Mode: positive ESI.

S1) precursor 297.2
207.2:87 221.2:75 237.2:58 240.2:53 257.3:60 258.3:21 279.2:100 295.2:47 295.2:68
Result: Ion formula probably C18H33O3+. This ion alone may not settle the call. Retention time: 4.6 min.

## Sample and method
Organism: Homo sapiens
Acquired on: maXis
Study design: Skin swab samples were collected from 17 facial spots of one volunteer every day for 10 days to map the skin surface chemistry over time. Beauty products used by the subject were also analysed to relate skin molecules to product exposure.
Preparation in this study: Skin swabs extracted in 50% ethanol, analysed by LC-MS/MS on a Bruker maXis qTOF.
Run details: material: facial skin swab; time: day 5
Study: 3D molecular analysis of skin surface Time Course -man-Face. MS/MS Data
Accession: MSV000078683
